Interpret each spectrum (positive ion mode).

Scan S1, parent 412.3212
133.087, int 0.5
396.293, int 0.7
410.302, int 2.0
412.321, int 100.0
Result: Ion formula C27H42NO2+; adduct and structure open. A better scan would help confirm this. Observed at 3.8 min.

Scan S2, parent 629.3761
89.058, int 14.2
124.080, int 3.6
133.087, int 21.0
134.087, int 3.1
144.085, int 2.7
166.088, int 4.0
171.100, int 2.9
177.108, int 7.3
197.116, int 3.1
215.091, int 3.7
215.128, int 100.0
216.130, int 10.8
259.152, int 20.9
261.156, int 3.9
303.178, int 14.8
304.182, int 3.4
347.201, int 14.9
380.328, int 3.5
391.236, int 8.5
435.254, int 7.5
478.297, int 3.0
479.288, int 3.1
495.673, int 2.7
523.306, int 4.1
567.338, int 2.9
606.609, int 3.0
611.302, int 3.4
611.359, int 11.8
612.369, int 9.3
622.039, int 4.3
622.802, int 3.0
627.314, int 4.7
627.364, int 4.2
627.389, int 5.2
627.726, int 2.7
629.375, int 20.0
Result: C29H57O14+; most likely C29H56O14 as [M+H]+. No structure assigned. A better scan would help confirm this. Observed at 3.9 min.
Ranked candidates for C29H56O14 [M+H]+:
C#CCOCCOCCOCCOCCOCCOCCOCCOCCOCCOCCOCCOCCOCCO (0.27)
something else (0.73)
Fragment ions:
89.058 C4H9O2+
215.128 C11H19O4+
303.178 C15H27O6+
611.359 C29H55O13+
629.375 C29H57O14+ (precursor)

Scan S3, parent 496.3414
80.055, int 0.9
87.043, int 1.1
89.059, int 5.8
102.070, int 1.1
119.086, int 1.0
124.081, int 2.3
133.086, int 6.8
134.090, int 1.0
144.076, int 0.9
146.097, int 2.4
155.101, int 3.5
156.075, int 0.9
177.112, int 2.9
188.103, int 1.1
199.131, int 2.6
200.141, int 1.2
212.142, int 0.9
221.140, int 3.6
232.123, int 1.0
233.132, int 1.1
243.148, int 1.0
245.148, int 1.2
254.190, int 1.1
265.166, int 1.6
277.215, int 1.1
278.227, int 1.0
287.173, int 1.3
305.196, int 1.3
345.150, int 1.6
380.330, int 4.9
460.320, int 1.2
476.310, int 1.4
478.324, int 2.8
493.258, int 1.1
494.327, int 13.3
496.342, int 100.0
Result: Ion formula probably C31H46NO4+. The call may need more than this one scan. Observed at 3.9 min.
Fragment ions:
87.043 C4H7O2+
146.097 C10H12N+
212.142 C15H18N+
233.132 C18H17+
254.190 C18H24N+
265.166 C15H23NO3+•
277.215 C18H29O2+
380.330 C27H42N+
460.320 C31H42NO2+
496.342 C31H46NO4+ (precursor)

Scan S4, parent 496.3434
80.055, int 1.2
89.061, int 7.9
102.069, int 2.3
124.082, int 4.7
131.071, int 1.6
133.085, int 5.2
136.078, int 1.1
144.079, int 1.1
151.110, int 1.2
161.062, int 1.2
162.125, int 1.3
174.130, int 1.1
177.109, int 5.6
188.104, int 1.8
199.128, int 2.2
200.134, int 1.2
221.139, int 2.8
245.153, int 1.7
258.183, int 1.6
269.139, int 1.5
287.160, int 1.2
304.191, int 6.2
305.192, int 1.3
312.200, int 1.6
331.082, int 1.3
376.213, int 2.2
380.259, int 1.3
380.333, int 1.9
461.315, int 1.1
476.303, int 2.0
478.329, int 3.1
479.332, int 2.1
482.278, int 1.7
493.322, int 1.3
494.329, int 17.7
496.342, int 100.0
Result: Fragments with one fitting formula: 131.071 C6H11O3+. No confident formula. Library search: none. Observed at 4.0 min.

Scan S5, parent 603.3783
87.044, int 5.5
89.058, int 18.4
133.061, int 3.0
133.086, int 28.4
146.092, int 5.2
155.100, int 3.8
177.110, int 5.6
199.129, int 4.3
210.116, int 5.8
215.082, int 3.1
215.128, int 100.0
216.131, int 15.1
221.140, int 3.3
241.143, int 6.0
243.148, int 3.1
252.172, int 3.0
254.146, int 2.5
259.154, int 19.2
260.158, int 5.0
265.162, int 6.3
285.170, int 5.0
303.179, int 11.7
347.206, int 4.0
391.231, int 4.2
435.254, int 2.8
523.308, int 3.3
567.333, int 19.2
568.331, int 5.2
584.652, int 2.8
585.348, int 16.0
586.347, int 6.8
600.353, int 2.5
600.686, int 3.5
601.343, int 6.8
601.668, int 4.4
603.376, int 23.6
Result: Fragments with one fitting formula: 133.086 C6H13O3+, 87.044 C4H7O2+. No confident formula. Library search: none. Observed at 3.9 min.

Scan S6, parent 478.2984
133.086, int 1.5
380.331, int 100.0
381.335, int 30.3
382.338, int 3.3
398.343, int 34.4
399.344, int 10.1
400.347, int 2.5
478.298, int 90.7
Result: Ion formula probably C27H44NO4S+. Class: Steroids and steroid derivatives. Observed at 3.9 min.
Fragment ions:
380.331 C27H42N+
398.343 C27H44NO+
478.298 C27H44NO4S+ (precursor)

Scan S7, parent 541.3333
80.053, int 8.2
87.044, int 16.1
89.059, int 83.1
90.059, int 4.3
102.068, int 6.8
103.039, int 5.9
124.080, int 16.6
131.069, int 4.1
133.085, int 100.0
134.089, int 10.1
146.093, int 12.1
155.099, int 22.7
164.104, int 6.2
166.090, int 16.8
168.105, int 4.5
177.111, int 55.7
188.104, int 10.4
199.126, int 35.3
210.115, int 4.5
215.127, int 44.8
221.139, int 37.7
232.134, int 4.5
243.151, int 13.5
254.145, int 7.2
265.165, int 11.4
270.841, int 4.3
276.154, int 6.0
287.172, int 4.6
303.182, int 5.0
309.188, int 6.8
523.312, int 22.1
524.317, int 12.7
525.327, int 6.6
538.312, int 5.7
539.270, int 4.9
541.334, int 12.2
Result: Fragments with one fitting formula: 103.039 C4H7O3+, 89.059 C4H9O2+, 87.044 C4H7O2+. No confident formula. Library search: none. Observed at 3.8 min.

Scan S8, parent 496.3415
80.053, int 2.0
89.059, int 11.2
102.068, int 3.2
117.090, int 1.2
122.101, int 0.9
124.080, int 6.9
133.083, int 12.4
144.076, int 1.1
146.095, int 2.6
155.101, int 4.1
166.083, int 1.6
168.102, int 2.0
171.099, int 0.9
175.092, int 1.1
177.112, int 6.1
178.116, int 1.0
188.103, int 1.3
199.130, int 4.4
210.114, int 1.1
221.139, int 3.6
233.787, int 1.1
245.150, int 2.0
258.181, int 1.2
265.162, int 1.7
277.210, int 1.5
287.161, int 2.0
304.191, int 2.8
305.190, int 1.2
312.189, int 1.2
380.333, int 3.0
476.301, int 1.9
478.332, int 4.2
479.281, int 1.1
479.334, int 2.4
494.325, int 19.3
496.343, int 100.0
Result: Ion formula probably C31H46NO4+. The call may need more than this one scan. Observed at 4.0 min.

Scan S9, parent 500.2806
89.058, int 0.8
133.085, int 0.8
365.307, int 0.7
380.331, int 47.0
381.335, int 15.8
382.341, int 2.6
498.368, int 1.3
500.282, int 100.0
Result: Ion formula probably C27H43NNaO4S+. Observed at 3.9 min.

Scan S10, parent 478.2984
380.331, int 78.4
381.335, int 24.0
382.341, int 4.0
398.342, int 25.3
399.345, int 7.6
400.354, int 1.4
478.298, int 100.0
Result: Ion formula probably C27H44NO4S+. Class: Steroids and steroid derivatives. Observed at 3.9 min.
Fragment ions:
380.331 C27H42N+
398.342 C27H44NO+
478.298 C27H44NO4S+ (precursor)

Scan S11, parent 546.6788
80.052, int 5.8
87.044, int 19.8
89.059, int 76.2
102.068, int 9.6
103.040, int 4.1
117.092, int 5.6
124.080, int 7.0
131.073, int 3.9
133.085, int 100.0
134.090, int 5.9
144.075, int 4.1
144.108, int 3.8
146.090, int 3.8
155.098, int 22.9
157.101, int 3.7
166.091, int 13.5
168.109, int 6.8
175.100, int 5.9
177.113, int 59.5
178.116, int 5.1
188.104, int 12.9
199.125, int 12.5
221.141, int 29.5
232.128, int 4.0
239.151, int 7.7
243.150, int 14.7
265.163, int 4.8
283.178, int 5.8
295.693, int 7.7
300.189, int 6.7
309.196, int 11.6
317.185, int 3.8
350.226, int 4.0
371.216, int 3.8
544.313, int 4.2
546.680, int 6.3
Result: Fragments with one fitting formula: 117.092 C6H13O2+, 89.059 C4H9O2+, 87.044 C4H7O2+. No confident formula. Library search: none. Observed at 3.8 min.

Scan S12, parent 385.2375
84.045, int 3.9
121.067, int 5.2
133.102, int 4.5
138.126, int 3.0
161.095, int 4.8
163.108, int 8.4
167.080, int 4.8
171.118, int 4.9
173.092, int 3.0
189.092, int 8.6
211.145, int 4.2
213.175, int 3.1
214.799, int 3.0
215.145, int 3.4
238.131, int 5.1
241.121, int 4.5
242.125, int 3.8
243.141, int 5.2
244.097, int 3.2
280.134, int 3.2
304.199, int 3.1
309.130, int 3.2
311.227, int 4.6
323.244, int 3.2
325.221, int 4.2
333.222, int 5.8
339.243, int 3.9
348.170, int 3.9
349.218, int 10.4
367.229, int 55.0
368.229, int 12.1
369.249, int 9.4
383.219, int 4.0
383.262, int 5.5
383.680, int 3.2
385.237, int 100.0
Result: Ion formula C24H33O4+; adduct and structure open. A better scan would help confirm this. Observed at 4.0 min.

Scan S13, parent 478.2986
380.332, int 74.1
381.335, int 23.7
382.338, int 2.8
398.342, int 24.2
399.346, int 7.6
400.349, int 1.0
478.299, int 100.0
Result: Ion formula probably C27H44NO4S+. Class: Steroids and steroid derivatives. Observed at 3.9 min.
Fragment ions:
380.332 C27H42N+
398.342 C27H44NO+
478.299 C27H44NO4S+ (precursor)

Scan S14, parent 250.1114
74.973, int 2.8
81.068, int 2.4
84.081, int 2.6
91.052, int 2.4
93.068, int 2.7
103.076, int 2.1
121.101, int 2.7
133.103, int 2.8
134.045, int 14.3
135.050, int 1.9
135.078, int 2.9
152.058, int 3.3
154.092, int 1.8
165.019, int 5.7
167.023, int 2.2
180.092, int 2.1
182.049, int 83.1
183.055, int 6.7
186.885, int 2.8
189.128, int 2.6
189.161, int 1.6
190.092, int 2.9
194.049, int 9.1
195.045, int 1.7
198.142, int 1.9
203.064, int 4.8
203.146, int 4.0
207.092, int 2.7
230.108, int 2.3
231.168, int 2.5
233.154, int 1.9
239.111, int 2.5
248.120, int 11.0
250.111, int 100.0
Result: Ion formula probably C11H16N5S+. A better scan would help confirm this. Observed at 4.0 min.
Ranked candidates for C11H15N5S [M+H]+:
N-(3-methylbut-2-enyl)-2-methylsulfanyl-7H-purin-6-amine, CSc1nc(NCC=C(C)C)c2[nH]cnc2n1 (0.17)
something else (0.83)
Fragment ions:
134.045 C5H4N5+
182.049 C6H8N5S+
194.049 C7H8N5S+
250.111 C11H16N5S+ (precursor)

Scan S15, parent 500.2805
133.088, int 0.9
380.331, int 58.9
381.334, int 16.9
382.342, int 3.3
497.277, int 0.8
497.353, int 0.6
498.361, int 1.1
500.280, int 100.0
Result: Ion formula probably C27H43NNaO4S+. Observed at 3.9 min.

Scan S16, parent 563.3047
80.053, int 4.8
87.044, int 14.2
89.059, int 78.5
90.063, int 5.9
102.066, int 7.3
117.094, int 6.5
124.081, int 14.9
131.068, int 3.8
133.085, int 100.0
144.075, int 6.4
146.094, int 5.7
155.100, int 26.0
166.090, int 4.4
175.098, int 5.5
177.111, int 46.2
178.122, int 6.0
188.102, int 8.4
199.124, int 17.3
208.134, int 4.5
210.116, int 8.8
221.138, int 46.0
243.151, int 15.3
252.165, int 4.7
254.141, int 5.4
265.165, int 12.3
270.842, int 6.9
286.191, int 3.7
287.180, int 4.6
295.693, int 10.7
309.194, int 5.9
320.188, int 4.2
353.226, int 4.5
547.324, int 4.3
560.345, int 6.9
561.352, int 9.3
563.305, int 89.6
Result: Ion formula probably C27H47O12+. A better scan would help confirm this. Observed at 3.8 min.
Fragment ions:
87.044 C4H7O2+
89.059 C4H9O2+
133.085 C6H13O3+
221.138 C10H21O5+
265.165 C12H25O6+
287.180 C22H23+
563.305 C27H47O12+ (precursor)

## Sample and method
Source: Homo sapiens
Instrument: maXis
Preparation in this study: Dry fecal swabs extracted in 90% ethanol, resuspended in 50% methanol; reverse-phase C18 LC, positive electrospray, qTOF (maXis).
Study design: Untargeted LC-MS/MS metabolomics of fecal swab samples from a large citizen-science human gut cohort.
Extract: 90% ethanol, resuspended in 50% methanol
Material: feces
Data set: AmericanGut3K dataset
Keywords: Fecal
